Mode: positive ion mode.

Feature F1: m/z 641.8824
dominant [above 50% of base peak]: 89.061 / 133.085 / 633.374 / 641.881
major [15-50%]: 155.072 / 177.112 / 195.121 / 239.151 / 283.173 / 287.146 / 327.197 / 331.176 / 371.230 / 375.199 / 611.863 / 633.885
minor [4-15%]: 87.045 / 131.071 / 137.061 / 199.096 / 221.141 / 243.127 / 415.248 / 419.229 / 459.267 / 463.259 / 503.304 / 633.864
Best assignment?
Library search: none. No formula scored well. Fragments with one fitting formula: 89.061 C4H9O2+, 87.045 C4H7O2+. tR 2.6 min.

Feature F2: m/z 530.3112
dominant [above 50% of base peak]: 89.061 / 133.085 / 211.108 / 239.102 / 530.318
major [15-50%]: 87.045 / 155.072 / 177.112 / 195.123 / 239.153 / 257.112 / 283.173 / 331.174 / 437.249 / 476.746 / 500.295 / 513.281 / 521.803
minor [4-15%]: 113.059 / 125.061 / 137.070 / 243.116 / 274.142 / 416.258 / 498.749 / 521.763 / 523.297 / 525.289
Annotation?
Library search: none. No formula scored well. Fragments with one fitting formula: 89.061 C4H9O2+, 87.045 C4H7O2+. tR 2.6 min.

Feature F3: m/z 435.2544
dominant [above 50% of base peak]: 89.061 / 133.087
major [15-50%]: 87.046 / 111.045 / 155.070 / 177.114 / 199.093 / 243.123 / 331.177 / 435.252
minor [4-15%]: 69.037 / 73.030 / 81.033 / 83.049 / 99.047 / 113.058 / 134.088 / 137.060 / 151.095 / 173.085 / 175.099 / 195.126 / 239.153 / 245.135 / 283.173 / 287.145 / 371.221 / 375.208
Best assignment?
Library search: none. No formula scored well. Fragments with one fitting formula: 89.061 C4H9O2+, 73.030 C3H5O2+. tR 2.6 min.

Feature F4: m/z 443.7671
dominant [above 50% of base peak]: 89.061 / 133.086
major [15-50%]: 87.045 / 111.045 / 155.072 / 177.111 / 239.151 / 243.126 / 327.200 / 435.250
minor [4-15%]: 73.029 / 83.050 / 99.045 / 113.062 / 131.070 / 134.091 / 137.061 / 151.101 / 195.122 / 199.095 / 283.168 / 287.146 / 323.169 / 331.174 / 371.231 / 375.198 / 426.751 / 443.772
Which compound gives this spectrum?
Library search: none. No formula scored well. Fragments with one fitting formula: 89.061 C4H9O2+, 87.045 C4H7O2+, 73.029 C3H5O2+. tR 2.6 min.

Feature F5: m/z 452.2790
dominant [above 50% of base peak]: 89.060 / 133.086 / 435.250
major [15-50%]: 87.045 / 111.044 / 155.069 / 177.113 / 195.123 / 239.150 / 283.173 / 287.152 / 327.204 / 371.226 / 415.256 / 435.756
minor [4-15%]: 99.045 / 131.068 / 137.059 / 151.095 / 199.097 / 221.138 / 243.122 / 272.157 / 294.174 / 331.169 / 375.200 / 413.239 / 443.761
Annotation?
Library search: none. No formula scored well. Fragments with one fitting formula: 89.060 C4H9O2+, 87.045 C4H7O2+. tR 2.6 min.

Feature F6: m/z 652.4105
dominant [above 50% of base peak]: 635.384 [C28H59O15+] / 652.409 [precursor]
major [15-50%]: 89.061 [C4H9O2+ (piece *CCOCCO)] / 133.087 [C6H13O3+ (piece *CCOCCOCCO)] / 177.113 [C8H17O4+ (piece *CCOCCOCCOCCO)]
minor [4-15%]: 221.139 [C10H21O5+ (piece *CCOCCOCCOCCOCCO)] / 265.165 [C12H25O6+ (piece *CCOCCOCCOCCOCCOCCO)] / 309.193 [C14H29O7+ (piece *CCOCCOCCOCCOCCOCCOCCO)] / 353.218 [C16H33O8+ (piece *CCOCCOCCOCCOCCOCCOCCOCCO)] / 591.356
Identity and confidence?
Likely HO-PEG14-OH, OCCOCCOCCOCCOCCOCCOCCOCCOCCOCCOCCOCCOCCOCCO (C28H58O15, [M+NH4]+). Likely class: Organooxygen compounds. tR 2.6 min.
Possible structures for C28H58O15 [M+NH4]+ (probability): HO-PEG14-OH, OCCOCCOCCOCCOCCOCCOCCOCCOCCOCCOCCOCCOCCOCCO (83%) | none of these (17%)

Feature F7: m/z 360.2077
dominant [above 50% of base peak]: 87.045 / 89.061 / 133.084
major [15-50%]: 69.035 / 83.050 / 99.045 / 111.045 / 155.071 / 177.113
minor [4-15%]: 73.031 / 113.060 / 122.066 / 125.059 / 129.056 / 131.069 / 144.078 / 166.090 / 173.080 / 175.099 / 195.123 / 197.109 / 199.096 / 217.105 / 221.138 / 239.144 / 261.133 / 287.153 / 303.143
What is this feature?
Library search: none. No formula scored well. Fragments with one fitting formula: 89.061 C4H9O2+, 87.045 C4H7O2+, 69.035 C4H5O+. tR 2.6 min.

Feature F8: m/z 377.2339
dominant [above 50% of base peak]: 89.061 / 133.086
major [15-50%]: 69.035 / 87.045 [C4H7O2+] / 99.044 [C5H7O2+] / 111.044 [C6H7O2+] / 155.071 [C8H11O3+] / 177.113 / 261.137 / 360.208
minor [4-15%]: 73.030 [C3H5O2+] / 83.050 [C5H7O+] / 122.065 / 129.054 / 131.070 [C6H11O3+] / 144.079 / 173.082 [C8H13O4+] / 175.098 [C8H15O4+] / 197.111 / 219.124 [C10H19O5+] / 239.149 / 241.137 / 263.151 / 283.179 / 305.163 / 327.197 [C21H27O3+] / 360.710 / 371.232
What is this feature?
Ion formula probably C22H33O5+. tR 2.6 min.

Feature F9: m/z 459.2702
dominant [above 50% of base peak]: 89.060 [C4H9O2+] / 133.086 [C6H13O3+] / 442.244
major [15-50%]: 87.045 [C4H7O2+] / 103.039 [C4H7O3+] / 155.071 [C8H11O3+] / 177.112 [C8H17O4+] / 199.098 [C10H15O4+] / 239.153 / 283.172 / 327.195 [C14H32O6P+] / 371.230 / 415.251 / 450.758
minor [4-15%]: 111.045 [C6H7O2+] / 137.062 / 141.058 / 155.095 / 175.093 / 195.120 / 221.143 / 257.105 / 265.163 / 309.188 / 331.177 / 353.212 [C16H34O6P+] / 419.232 / 442.743
What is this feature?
Tentatively CCCCCCCCCCOCCOCCOCCOCCOCCOP(=O)(O)O or a related isomer (C20H43O9P, [M+H]+). tR 2.6 min.
Possible structures for C20H43O9P [M+H]+ (probability): CCCCCCCCCCOCCOCCOCCOCCOCCOP(=O)(O)O (54%) | none of these (46%)

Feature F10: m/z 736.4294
dominant [above 50% of base peak]: 719.409 [C32H63O17+] / 736.435 [precursor]
major [15-50%]: 133.086 [C6H13O3+]
minor [4-15%]: 89.061 [C4H9O2+] / 155.070 [C8H11O3+] / 177.112 [C8H17O4+] / 675.380 [C30H59O16+]
Annotation?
Ion formula probably C32H66NO17+. tR 2.6 min.

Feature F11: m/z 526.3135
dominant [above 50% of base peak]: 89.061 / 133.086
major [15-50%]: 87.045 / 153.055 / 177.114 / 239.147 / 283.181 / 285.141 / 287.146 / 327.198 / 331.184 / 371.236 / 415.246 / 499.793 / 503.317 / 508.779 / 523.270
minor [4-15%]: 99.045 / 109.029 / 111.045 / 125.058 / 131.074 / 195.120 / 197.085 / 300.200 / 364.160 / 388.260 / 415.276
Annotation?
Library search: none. No formula scored well. Fragments with one fitting formula: 89.061 C4H9O2+, 87.045 C4H7O2+. tR 2.6 min.

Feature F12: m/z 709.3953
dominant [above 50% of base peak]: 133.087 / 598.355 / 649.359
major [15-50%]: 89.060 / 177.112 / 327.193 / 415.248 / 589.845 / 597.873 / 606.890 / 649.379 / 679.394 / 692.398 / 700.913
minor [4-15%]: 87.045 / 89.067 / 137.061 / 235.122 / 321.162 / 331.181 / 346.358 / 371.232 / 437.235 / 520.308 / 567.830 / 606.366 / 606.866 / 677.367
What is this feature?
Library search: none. No formula scored well. Losses from the precursor: CH2O to 679.394, C2H4O2 to 649.379. Fragments with one fitting formula: 89.060 C4H9O2+, 87.045 C4H7O2+. tR 2.6 min.

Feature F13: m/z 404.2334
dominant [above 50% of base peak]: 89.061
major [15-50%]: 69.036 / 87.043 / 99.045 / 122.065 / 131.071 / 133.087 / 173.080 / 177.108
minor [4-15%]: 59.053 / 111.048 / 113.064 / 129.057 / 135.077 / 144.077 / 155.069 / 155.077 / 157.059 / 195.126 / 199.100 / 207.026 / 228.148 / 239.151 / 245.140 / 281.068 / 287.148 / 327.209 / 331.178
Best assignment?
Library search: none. No formula scored well. Fragments with one fitting formula: 89.061 C4H9O2+, 87.043 C4H7O2+. tR 2.7 min.

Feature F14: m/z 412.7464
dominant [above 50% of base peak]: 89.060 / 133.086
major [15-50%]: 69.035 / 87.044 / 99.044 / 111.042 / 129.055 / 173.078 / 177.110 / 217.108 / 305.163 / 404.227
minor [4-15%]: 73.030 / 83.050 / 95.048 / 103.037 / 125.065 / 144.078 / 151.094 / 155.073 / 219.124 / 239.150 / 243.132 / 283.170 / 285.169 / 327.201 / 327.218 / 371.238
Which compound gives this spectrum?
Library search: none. No formula scored well. Fragments with one fitting formula: 89.060 C4H9O2+, 87.044 C4H7O2+. tR 2.7 min.

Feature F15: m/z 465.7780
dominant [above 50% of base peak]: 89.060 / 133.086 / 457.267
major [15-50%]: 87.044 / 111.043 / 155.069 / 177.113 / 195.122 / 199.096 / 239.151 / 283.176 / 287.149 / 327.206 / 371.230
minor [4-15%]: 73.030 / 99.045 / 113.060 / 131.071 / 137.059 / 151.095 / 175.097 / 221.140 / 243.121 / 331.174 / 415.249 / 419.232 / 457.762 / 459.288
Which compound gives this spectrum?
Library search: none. No formula scored well. Fragments with one fitting formula: 89.060 C4H9O2+, 87.044 C4H7O2+, 73.030 C3H5O2+. tR 2.7 min.

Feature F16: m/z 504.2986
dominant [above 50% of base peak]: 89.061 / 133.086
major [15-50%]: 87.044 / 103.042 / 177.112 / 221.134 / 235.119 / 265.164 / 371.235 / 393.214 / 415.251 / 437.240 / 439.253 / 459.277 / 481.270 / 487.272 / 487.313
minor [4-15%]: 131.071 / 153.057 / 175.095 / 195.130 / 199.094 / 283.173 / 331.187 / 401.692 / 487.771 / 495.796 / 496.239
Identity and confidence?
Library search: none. Ranked ion formulas (unconfirmed): C25H46NO7S+, score 0.28. Fragments with one fitting formula: 89.061 C4H9O2+, 87.044 C4H7O2+. tR 2.7 min.

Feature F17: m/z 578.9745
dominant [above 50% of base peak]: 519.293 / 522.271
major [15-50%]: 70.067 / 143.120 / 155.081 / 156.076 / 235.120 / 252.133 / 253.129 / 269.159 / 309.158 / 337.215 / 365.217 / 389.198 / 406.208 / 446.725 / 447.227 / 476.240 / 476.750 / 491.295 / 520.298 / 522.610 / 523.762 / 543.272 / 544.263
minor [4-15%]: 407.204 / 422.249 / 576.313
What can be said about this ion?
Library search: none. No formula scored well. Fragments with one fitting formula: 70.067 C4H8N+. tR 2.7 min.

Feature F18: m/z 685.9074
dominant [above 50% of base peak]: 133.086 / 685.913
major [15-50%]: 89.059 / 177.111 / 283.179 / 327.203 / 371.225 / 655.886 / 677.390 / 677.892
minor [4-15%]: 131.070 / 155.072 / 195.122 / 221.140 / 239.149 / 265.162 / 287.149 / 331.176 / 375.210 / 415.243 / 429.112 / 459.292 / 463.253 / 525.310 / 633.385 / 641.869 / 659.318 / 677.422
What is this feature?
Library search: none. No formula scored well. Fragments with one fitting formula: 89.059 C4H9O2+. tR 2.7 min.

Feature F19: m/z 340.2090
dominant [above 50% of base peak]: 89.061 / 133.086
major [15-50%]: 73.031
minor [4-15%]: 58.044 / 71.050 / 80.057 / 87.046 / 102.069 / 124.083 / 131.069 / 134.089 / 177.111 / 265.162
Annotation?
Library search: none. No formula scored well. Fragments with one fitting formula: 89.061 C4H9O2+, 87.046 C4H7O2+. tR 2.7 min.

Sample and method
Organism or sample type: Homo sapiens
MS platform: Q-Tof Premier
Study design: Serum metabolomics of human samples analysed by LC-MS on a Q-Tof Premier.
Material: serum
Method: Q-Tof Premier
Dataset: serum metabolomics
